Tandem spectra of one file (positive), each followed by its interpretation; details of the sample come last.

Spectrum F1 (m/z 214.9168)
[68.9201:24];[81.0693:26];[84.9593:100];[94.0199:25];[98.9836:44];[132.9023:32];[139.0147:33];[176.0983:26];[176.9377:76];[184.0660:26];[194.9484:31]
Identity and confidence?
Reads as inorganic or metal-containing ion. RT 889 s. Energy setting: 35.

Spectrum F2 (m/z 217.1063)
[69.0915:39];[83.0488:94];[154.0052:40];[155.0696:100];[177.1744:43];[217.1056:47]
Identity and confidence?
Ion C10H17O5+, likely [M+H]+ of C10H16O5; structure open. A better scan would help confirm this. RT 890 s. Energy setting: 35.
Fragment ions: m/z 217.1056 C10H17O5+ (precursor) | m/z 155.0696 C8H11O3+ (C2H6O2 lost) | m/z 83.0488 C5H7O+
Candidates, with the chance of each: Lactone G (AA-DEG), O=C1CCCCC(=O)OCCOCCO1 as [M+H]+ (30%) | bis(2-hydroxyethyl) hexanedioate, O=C(CCCCC(=O)OCCO)OCCO as [M+H-H2O]+ (12%) | none of these (58%)

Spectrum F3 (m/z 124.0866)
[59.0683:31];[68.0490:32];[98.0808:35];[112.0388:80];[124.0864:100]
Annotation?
Ion formula C6H10N3+; adduct and structure open. A better scan would help confirm this. The spectrum may be mixed. RT 891 s. Energy setting: 35.

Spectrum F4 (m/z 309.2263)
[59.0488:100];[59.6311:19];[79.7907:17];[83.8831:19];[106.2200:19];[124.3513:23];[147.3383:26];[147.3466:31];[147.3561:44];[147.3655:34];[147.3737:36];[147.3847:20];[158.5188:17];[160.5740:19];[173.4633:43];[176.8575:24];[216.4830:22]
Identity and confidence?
[M+H]+ of C15H32O6; best candidate, uncertain: PPG (5), CC(O)COC(C)COC(C)COC(C)COC(C)CO. Much of the strong signal is not assigned to this ion. RT 891 s. Energy setting: 35.

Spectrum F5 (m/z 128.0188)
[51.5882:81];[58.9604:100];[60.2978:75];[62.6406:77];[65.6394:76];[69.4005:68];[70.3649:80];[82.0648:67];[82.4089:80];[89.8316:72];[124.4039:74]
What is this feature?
Reads as inorganic or metal-containing ion. A better scan would help confirm this. The spectrum may be mixed. RT 893 s. Energy setting: 35.

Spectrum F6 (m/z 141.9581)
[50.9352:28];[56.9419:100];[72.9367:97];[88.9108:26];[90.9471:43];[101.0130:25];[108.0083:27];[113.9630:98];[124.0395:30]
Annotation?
Reads as inorganic or metal-containing ion. RT 893 s. Energy setting: 35.

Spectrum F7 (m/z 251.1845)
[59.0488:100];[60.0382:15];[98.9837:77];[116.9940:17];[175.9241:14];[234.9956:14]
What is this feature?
Ion C12H27O5+, likely [M+H]+ of C12H26O5; structure open. Much of the strong signal is not assigned to this ion. RT 893 s. Energy setting: 35.

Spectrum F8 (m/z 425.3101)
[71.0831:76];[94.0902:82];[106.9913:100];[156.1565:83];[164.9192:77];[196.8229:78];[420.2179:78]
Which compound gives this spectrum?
Best ion formula, uncertain: C21H45O8+. A better scan would help confirm this. Much of the strong signal is not assigned to this ion. RT 893 s. Energy setting: 35.

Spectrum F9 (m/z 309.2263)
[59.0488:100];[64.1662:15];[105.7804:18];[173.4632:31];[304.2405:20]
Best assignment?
[M+H]+ of C15H32O6; best candidate, uncertain: PPG (5), CC(O)COC(C)COC(C)COC(C)COC(C)CO. A better scan would help confirm this. RT 895 s. Energy setting: 35.
Fragment ions: m/z 59.0488 C3H7O+
Candidates for C15H32O6 [M+H]+, with the chance of each: PPG (5), CC(O)COC(C)COC(C)COC(C)COC(C)CO (55%) | CC(O)COCC(C)OC(C)COCC(C)OC(C)CO (4%) | CC(O)COCC(C)OC(C)(C)OC(C)COCC(C)O (3%) | CC(O)COC(C)COCC(C)OCC(C)OCC(C)O (3%) | none of these (35%)

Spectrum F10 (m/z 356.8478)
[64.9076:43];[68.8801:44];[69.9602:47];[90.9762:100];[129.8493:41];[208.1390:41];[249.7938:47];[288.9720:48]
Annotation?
Reads as inorganic or metal-containing ion. RT 896 s. Energy setting: 35.

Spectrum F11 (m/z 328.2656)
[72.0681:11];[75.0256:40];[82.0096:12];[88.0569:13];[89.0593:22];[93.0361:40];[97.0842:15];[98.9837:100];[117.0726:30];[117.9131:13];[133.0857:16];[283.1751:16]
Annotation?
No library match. No formula scored well. The spectrum may be mixed. RT 896 s. Energy setting: 35.

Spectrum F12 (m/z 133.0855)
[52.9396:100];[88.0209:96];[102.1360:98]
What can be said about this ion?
Ion C6H13O3+, likely [M+H]+ of C6H12O3; structure open. Much of the strong signal is not assigned to this ion. RT 899 s. Energy setting: 35.

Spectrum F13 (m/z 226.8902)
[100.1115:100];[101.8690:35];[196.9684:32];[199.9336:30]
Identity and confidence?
Reads as inorganic or metal-containing ion. The spectrum may be mixed. RT 899 s. Energy setting: 35.

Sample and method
Species: Homo sapiens
Mass spectrometer: Obitrap ID-X Tribrid
Study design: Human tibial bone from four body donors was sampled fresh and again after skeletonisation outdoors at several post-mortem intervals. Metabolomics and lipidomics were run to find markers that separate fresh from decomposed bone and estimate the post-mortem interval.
Decomposition stage: Fresh
Material: tibial bone
Time: 2-10 days (fresh, pre-placement)
Method: HILIC, positive ESI, metabolomics
Clinical group: deceased body donor
Data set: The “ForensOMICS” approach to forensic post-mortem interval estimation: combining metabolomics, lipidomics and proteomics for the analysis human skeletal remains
